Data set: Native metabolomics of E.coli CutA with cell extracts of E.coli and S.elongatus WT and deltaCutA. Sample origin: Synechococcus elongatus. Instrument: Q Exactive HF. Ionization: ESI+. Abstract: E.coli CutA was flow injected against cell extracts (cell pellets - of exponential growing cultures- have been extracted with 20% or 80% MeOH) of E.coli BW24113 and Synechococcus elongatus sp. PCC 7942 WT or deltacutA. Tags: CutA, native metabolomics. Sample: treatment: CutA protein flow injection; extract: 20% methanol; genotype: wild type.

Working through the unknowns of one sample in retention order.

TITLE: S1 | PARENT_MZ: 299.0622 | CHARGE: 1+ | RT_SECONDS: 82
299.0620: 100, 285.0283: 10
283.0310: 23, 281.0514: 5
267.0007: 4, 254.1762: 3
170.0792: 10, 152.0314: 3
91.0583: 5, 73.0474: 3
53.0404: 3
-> Reads as metal adduct ion.

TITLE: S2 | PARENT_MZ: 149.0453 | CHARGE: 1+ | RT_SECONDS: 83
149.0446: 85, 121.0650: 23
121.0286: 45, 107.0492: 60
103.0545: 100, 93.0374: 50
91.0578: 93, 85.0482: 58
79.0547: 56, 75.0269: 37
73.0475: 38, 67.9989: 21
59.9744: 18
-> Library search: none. No confident formula. By mass alone: 107.0492 C7H7O+, 79.0547 C6H7+.

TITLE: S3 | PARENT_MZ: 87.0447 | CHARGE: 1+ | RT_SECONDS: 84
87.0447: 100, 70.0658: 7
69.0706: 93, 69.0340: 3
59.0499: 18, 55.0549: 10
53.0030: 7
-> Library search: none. No confident formula. Neutral losses: CO to 59.0499. By mass alone: 55.0549 C4H7+.

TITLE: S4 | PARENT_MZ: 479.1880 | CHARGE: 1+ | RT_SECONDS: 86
204.0872: 20 "C8H14NO5+", 186.0763: 24 "C8H12NO4+"
168.0660: 26 "C8H10NO3+", 144.0658: 22 "C6H10NO3+"
138.0552: 100 "C7H8NO2+", 126.0553: 28 "C6H8NO2+"
98.0608: 6 "C5H8NO+", 96.0446: 3
84.0451: 6 "C4H6NO+"
-> [M+H-H2O]+ of C19H32N2O13; probably (NAG)(NAM)-None, CC(=O)NC1C(OC2C(CO)OC(O)C(NC(C)=O)C2OC(C)C(=O)O)OC(CO)C(O)C1O or a near isomer. Class: Organooxygen compounds.
Structure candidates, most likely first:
  (NAG)(NAM)-None, CC(=O)NC1C(OC2C(CO)OC(O)C(NC(C)=O)C2OC(C)C(=O)O)OC(CO)C(O)C1O as [M+H-H2O]+, p=48%
  (NAG)(anNAM)-None, CC(=O)NC1C(OC2C3COC(O3)C(NC(C)=O)C2OC(C)C(=O)O)OC(CO)C(O)C1O as [M+H]+, p=7%
  beta-MurNAc-(1->4)-GlcpNAc, CC(=O)NC1C(O)OC(CO)C(OC2OC(CO)C(O)C(OC(C)C(=O)O)C2NC(C)=O)C1O as [M+H-H2O]+, p=7%
  CC(=O)NC1C(OC(=O)C(C)OC2C(O)C(CO)OC(O)C2NC(C)=O)OC(CO)C(O)C1O as [M+H-H2O]+, p=3%
  none of these, p=35%

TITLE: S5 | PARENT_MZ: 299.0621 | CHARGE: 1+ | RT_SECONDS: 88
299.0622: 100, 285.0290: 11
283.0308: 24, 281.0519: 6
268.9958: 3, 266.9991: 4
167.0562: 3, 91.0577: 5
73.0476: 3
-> Reads as metal adduct ion.

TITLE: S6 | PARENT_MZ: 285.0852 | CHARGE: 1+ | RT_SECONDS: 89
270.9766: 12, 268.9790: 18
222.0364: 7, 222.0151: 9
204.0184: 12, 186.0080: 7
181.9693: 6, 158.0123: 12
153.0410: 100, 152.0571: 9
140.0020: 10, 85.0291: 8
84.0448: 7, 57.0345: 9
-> Composition C10H18KN2O5+; not identified further. This ion alone may not settle the call.

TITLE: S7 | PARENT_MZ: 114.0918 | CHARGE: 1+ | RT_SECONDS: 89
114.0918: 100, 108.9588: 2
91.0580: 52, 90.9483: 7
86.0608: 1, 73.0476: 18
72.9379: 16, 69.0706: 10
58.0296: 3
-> Composition C6H12NO+; not identified further.

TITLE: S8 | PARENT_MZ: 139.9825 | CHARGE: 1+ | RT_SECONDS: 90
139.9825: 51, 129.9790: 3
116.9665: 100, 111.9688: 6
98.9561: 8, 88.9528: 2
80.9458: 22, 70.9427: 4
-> Reads as inorganic or metal-containing ion.

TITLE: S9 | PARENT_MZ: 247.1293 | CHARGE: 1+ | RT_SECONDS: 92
247.1294: 5 "C10H19N2O5+ precursor", 230.1028: 11 "C10H16NO5+ (loss of NH3)"
184.0973: 24 "C9H14NO3+ (loss of CH5NO2)", 156.1024: 6 "C8H14NO2+ (loss of C2H5NO3)"
130.0503: 16 "C5H8NO3+ (*C(=O)CCC(N)C(=O)O)", 118.0867: 50 "C5H12NO2+ (*NC(C(=O)O)C(C)C)"
84.0451: 50 "C4H6NO+", 72.0816: 100 "C4H10N+ valine immonium"
55.0551: 3
-> Likely gamma-glutamylvaline, CC(C)C(NC(=O)CCC(N)C(=O)O)C(=O)O (C10H18N2O5, [M+H]+). Class: Carboxylic acids and derivatives.
Structure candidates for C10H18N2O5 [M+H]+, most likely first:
  gamma-glutamylvaline, CC(C)C(NC(=O)CCC(N)C(=O)O)C(=O)O, p=71%
  2-amino-5-[[(1S)-1-carboxybutyl]amino]-5-oxopentanoic acid, CCCC(NC(=O)CCC(N)C(=O)O)C(=O)O, p=4%
  none of these, p=25%

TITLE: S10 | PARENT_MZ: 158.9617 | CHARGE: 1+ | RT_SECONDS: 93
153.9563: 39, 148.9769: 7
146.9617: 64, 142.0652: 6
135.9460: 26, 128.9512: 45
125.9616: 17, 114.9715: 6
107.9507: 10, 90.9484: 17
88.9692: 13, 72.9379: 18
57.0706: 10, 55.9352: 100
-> Reads as inorganic or metal-containing ion.

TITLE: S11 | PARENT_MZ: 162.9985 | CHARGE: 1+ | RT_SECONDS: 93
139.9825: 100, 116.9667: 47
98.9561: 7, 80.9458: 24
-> Reads as inorganic or metal-containing ion.

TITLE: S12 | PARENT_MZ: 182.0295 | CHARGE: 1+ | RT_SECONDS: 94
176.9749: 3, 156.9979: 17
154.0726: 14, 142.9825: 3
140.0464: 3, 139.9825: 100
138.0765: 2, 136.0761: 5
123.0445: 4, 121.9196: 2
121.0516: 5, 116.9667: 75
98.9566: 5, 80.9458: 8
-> Reads as inorganic or metal-containing ion.

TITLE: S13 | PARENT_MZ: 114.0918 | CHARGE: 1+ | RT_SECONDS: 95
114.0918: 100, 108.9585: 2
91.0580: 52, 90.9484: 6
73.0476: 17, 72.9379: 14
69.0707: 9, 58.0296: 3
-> Composition C6H12NO+; not identified further.

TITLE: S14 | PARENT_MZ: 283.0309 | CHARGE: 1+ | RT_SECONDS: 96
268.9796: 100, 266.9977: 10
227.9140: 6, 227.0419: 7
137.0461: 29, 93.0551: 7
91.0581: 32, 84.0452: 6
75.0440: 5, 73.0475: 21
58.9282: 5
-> Reads as inorganic or metal-containing ion. This scan alone may not settle the call.

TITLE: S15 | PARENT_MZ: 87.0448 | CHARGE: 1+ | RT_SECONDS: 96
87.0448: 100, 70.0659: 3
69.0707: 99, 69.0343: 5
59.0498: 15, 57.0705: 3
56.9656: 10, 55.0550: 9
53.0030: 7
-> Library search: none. No confident formula. Neutral losses: CO to 59.0498. By mass alone: 59.0498 C3H7O+.

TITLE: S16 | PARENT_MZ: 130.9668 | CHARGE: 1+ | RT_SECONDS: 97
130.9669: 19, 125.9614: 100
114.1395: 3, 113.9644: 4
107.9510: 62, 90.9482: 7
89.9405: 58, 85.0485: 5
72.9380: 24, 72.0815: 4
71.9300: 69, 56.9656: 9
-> Reads as inorganic or metal-containing ion.

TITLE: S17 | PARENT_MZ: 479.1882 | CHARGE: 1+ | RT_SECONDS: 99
320.2584: 4, 204.0870: 21 "C8H14NO5+"
186.0761: 24 "C8H12NO4+", 168.0659: 24 "C8H10NO3+"
163.8036: 3, 144.0661: 22 "C6H10NO3+"
138.0553: 100 "C7H8NO2+", 126.0553: 22 "C6H8NO2+"
98.0609: 4, 96.0450: 3
95.0584: 3, 84.0449: 7 "C4H6NO+"
70.0658: 5 "C4H8N+", 65.0047: 3
-> [M+H-H2O]+ of C19H32N2O13; probably (NAG)(NAM)-None, CC(=O)NC1C(OC2C(CO)OC(O)C(NC(C)=O)C2OC(C)C(=O)O)OC(CO)C(O)C1O or a near isomer. Class: Organooxygen compounds.
Structure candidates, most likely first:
  (NAG)(NAM)-None, CC(=O)NC1C(OC2C(CO)OC(O)C(NC(C)=O)C2OC(C)C(=O)O)OC(CO)C(O)C1O as [M+H-H2O]+, p=48%
  (NAG)(anNAM)-None, CC(=O)NC1C(OC2C3COC(O3)C(NC(C)=O)C2OC(C)C(=O)O)OC(CO)C(O)C1O as [M+H]+, p=7%
  beta-MurNAc-(1->4)-GlcpNAc, CC(=O)NC1C(O)OC(CO)C(OC2OC(CO)C(O)C(OC(C)C(=O)O)C2NC(C)=O)C1O as [M+H-H2O]+, p=7%
  CC(=O)NC1C(OC(=O)C(C)OC2C(O)C(CO)OC(O)C2NC(C)=O)OC(CO)C(O)C1O as [M+H-H2O]+, p=3%
  none of these, p=35%

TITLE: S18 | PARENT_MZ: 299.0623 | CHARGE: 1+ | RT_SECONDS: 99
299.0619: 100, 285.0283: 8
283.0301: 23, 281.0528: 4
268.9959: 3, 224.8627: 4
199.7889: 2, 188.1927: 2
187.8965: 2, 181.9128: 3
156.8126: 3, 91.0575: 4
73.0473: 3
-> Reads as metal adduct ion.

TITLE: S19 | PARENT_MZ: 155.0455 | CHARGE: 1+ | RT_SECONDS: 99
155.0448: 8 "C6H7N2O3+ precursor", 149.9614: 4
146.9612: 9, 142.9820: 12
141.0297: 100 "C5H5N2O3+ (loss of CH2)", 128.9509: 7
116.9666: 13, 113.0350: 35 "C4H5N2O2+ (loss of C2H2O)"
97.0402: 27 "C4H5N2O+ (loss of C2H2O2)", 95.0246: 34 "C4H3N2O+ (loss of C2H4O2)"
80.9454: 5, 68.0136: 9 "C3H2NO+ (loss of C3H5NO2)"
55.9352: 17, 51.9406: 4
-> Best ion formula, uncertain: C6H7N2O3+. The call may need more than this one scan.
Structure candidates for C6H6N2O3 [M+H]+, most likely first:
  methyl 2-oxo-1H-pyrazine-3-carboxylate, COC(=O)c1ncc[nH]c1=O, p=34%
  none of these, p=66%

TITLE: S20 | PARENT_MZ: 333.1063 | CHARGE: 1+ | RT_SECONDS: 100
333.1051: 42 "C14H18N2NaO6+ precursor", 316.0793: 7
315.0951: 32, 299.2904: 5
297.0835: 11, 288.0848: 16 "C13H15NNaO5+ (loss of CH3NO)"
261.3285: 6, 204.0635: 100 "C9H11NNaO3+"
170.0422: 11 "C5H9NNaO4+", 158.0585: 10 "C8H9NNaO+"
152.0320: 72 "C5H7NNaO3+", 151.0471: 5
64.9843: 5
-> [M+Na]+ of C14H18N2O6; a weak lead is Glutamyltyrosine, NC(CCC(=O)NC(Cc1ccc(O)cc1)C(=O)O)C(=O)O or something close to it. Class: Carboxylic acids and derivatives.
Structure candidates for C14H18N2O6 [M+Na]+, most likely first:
  Glutamyltyrosine, NC(CCC(=O)NC(Cc1ccc(O)cc1)C(=O)O)C(=O)O, p=13%
  NC(CCC(=O)OC(=O)C(N)Cc1ccc(O)cc1)C(=O)O, p=6%
  none of these, p=81%

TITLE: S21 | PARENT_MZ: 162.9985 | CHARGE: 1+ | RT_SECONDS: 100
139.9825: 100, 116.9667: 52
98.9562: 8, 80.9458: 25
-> Reads as inorganic or metal-containing ion.

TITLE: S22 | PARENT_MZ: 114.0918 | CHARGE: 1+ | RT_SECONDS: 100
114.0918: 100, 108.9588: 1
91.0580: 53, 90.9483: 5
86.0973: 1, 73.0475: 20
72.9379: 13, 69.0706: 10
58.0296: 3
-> Composition C6H12NO+; not identified further.

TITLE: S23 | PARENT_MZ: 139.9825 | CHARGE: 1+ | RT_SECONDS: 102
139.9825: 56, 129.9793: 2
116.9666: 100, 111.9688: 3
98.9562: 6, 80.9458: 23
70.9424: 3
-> Reads as inorganic or metal-containing ion.

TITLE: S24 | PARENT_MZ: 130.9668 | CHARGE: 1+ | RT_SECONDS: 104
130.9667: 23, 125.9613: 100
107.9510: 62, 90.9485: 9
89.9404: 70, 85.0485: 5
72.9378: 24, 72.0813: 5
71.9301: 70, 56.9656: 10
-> Reads as inorganic or metal-containing ion.

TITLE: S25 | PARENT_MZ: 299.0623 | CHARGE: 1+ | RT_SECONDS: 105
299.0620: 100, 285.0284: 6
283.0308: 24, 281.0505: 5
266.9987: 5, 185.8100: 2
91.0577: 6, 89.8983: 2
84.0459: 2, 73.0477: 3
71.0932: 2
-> Reads as metal adduct ion.

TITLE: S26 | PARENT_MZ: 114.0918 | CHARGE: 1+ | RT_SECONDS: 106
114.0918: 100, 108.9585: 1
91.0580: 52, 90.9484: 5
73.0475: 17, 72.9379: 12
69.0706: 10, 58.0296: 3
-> Composition C6H12NO+; not identified further.

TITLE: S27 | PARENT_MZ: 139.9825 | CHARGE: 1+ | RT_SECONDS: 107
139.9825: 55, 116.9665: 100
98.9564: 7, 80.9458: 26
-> Reads as inorganic or metal-containing ion.

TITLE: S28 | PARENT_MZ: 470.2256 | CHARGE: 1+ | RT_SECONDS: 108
452.2157: 4, 217.1183: 11 "C9H17N2O4+"
199.1081: 2, 187.1082: 81 "C8H15N2O3+"
183.0765: 3, 74.0609: 20 "C3H8NO+"
70.0659: 100 "C4H8N+"
-> Ion C20H32N5O8+, likely [M+H]+ of C20H31N5O8; structure open. Class: Polypeptides.
Structure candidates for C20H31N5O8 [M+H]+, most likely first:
  CC(NC(=O)C1CCCN1C(=O)C(NC(=O)C(C)NC(=O)C1CCC(=O)N1)C(C)O)C(=O)O (in silico), p=16%
  none of these, p=84%

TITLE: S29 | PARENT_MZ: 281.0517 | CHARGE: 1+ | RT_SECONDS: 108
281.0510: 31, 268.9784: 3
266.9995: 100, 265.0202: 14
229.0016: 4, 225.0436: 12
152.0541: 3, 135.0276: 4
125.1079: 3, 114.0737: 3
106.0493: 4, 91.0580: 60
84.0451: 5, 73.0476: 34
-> Reads as siloxane background ion.
